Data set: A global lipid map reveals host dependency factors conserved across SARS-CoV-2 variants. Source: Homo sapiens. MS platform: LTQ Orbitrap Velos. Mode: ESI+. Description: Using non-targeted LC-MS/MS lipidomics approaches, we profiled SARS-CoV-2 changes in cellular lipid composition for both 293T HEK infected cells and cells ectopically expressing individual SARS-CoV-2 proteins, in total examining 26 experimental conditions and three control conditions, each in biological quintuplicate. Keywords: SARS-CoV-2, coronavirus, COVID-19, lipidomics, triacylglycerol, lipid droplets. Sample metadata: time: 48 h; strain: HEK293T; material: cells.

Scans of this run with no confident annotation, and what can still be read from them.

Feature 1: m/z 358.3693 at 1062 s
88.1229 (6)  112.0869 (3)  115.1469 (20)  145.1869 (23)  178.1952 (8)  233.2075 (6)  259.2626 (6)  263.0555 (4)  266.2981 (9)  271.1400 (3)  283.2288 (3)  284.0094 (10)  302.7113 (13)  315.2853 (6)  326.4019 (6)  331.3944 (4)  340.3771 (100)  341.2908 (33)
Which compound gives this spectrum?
Tentative composition C22H48NO2+. Some main peaks are unassigned, so the spectrum may be mixed.

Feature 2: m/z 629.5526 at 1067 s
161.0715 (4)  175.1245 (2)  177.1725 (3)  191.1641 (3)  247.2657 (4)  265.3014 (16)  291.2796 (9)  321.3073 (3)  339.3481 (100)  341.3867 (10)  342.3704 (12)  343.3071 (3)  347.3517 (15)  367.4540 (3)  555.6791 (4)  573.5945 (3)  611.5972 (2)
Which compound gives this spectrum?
Tentative composition C41H73O4+. A better scan would help confirm this. Some main peaks are unassigned, so the spectrum may be mixed.

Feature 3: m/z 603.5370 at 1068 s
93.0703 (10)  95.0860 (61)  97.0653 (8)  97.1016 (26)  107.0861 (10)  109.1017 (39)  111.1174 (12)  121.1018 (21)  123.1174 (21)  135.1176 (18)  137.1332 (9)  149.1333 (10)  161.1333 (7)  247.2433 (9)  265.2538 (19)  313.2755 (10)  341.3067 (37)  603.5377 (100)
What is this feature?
C39H71O4+; most likely C39H72O5 as [M+H-H2O]+. No structure assigned. Likely class: Glycerolipids. Estimated probability 0.89.
Annotated peaks: 603.5377 C39H71O4+ (precursor); 341.3067 C21H41O3+; 313.2755 C19H37O3+; 265.2538 C18H33O+; 247.2433 C18H31+; 161.1333 C12H17+; 149.1333 C11H17+; 137.1332 C10H17+; 135.1176 C10H15+; 123.1174 C9H15+; 121.1018 C9H13+; 111.1174 C8H15+; 109.1017 C8H13+; 107.0861 C8H11+; 97.1016 C7H13+; 97.0653 C6H9O+; 95.0860 C7H11+; 93.0703 C7H9+

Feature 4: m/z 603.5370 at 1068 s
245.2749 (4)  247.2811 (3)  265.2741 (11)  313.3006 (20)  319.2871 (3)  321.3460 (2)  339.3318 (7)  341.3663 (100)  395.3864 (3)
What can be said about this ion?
Tentative composition C39H71O4+. Some main peaks are unassigned, so the spectrum may be mixed.

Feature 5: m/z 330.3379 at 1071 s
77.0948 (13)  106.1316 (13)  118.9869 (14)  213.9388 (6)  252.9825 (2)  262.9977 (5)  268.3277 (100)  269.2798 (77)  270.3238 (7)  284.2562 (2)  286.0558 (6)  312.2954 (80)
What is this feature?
Tentative composition C20H44NO2+. Some main peaks are unassigned, so the spectrum may be mixed.

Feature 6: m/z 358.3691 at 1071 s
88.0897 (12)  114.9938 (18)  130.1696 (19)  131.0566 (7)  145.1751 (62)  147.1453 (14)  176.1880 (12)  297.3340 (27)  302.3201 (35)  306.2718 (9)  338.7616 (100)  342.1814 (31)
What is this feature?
Tentative composition C22H48NO2+. Some main peaks are unassigned, so the spectrum may be mixed.

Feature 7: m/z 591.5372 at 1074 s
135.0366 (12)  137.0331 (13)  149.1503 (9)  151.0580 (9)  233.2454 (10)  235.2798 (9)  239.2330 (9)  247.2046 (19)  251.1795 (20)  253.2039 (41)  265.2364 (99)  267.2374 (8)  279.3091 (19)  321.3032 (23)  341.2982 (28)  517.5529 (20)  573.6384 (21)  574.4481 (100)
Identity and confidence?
Tentative composition C38H71O4+. A better scan would help confirm this. Some main peaks are unassigned, so the spectrum may be mixed.

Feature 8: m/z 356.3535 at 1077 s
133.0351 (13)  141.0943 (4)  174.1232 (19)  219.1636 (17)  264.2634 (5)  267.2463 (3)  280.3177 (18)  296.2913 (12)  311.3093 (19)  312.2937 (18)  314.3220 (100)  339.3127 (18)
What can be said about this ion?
Ion formula C22H46NO2+; adduct and structure open. Some main peaks are unassigned, so the spectrum may be mixed.

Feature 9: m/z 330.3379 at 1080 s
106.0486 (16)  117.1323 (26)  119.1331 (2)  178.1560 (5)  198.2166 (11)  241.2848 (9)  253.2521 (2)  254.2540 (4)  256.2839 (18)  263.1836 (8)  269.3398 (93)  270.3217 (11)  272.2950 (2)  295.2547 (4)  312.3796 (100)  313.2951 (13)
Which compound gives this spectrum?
Tentative composition C20H44NO2+. Some main peaks are unassigned, so the spectrum may be mixed.

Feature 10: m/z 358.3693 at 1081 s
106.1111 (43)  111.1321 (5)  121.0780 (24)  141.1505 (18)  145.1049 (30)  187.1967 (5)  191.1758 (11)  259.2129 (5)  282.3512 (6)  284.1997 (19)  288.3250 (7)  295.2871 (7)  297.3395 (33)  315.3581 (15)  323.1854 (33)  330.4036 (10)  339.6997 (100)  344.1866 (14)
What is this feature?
Ion formula C22H48NO2+; adduct and structure open.

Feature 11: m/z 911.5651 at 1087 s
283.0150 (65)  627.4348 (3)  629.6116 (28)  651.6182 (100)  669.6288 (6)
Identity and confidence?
Tentative composition C47H85NaO13P+.

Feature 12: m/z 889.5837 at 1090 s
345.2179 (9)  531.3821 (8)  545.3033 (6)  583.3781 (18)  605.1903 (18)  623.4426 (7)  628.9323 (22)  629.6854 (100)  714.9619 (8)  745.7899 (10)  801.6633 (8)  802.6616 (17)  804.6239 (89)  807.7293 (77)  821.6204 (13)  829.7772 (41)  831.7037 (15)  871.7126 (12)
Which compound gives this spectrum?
Tentative composition C47H86O13P+. A better scan would help confirm this. Some main peaks are unassigned, so the spectrum may be mixed.

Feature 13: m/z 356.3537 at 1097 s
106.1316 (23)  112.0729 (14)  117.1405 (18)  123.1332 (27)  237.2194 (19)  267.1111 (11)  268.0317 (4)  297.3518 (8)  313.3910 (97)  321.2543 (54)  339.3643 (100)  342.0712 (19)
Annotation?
Ion formula C22H46NO2+; adduct and structure open. Some main peaks are unassigned, so the spectrum may be mixed.

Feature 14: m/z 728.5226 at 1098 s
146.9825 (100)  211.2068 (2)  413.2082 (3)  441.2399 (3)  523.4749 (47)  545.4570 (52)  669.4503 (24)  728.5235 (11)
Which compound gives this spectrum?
C38H76NNaO8P+; most likely C38H76NO8P as [M+Na]+. No structure assigned. Likely class: Glycerophospholipids. Estimated probability 0.90.
Annotated peaks: 728.5235 C38H76NNaO8P+ (precursor); 669.4503 C35H67NaO8P+ (loss of C3H9N); 523.4749 C33H63O4+; 146.9825 C2H5NaO4P+

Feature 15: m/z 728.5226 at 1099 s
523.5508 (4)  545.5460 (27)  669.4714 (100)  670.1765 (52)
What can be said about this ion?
Tentatively the lipid PC 30:0 (C38H76NO8P, [M+Na]+). Estimated probability 0.67.

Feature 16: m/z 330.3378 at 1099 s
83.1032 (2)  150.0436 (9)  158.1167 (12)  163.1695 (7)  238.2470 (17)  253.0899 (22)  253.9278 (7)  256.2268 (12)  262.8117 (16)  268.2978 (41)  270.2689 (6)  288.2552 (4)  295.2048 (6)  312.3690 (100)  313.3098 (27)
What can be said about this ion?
Ion formula C20H44NO2+; adduct and structure open. Some main peaks are unassigned, so the spectrum may be mixed.

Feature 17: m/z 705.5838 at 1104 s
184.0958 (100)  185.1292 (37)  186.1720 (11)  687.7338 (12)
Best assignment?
Tentative composition C47H77O4+. A better scan would help confirm this. Some main peaks are unassigned, so the spectrum may be mixed.

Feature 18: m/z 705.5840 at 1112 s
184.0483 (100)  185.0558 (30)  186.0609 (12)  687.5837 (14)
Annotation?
Tentative composition C47H77O4+. A better scan would help confirm this. Some main peaks are unassigned, so the spectrum may be mixed.

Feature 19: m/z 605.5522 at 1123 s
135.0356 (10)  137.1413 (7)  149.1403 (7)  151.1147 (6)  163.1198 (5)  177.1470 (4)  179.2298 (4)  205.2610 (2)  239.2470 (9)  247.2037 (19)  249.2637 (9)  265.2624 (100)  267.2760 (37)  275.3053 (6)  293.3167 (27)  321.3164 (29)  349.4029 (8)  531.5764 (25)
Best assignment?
Tentative composition C39H73O4+. Some main peaks are unassigned, so the spectrum may be mixed.

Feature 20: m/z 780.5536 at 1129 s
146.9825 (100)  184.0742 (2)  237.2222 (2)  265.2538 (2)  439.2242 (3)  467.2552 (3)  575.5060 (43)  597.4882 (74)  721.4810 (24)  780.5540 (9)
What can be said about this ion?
C42H80NNaO8P+; most likely C42H80NO8P as [M+Na]+. No structure assigned. Likely class: Glycerophospholipids. Estimated probability 0.83.
Annotated peaks: 780.5540 C42H80NNaO8P+ (precursor); 721.4810 C39H71NaO8P+ (loss of C3H9N); 575.5060 C37H67O4+; 146.9825 C2H5NaO4P+

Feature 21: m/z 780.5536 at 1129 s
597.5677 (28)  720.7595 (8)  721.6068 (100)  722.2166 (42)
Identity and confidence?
Tentative composition C42H80NNaO8P+. Some main peaks are unassigned, so the spectrum may be mixed.

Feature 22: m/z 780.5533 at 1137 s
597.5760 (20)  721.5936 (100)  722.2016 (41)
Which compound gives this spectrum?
Ion formula C42H80NNaO8P+; adduct and structure open. A better scan would help confirm this. Some main peaks are unassigned, so the spectrum may be mixed.

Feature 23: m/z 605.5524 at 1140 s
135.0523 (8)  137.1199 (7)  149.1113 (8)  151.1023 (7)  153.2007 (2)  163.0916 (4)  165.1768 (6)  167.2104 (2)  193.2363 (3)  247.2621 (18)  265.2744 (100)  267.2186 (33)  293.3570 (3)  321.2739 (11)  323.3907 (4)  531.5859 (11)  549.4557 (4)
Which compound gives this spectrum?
Tentative composition C39H73O4+. A better scan would help confirm this. Some main peaks are unassigned, so the spectrum may be mixed.

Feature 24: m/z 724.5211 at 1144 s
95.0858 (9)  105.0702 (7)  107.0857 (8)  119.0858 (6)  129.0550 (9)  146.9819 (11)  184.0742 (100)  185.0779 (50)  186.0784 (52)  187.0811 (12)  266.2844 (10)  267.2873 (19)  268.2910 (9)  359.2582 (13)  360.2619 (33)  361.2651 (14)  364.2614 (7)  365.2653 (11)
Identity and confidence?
Tentative composition C41H73NO7P+. What was isolated is the M+2 isotope of that ion.

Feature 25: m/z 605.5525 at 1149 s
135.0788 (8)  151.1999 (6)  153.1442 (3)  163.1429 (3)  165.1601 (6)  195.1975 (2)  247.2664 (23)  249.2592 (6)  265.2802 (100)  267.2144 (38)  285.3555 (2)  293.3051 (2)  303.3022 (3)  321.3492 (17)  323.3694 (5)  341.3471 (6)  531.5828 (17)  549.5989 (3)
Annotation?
Tentative composition C39H73O4+. Some main peaks are unassigned, so the spectrum may be mixed.
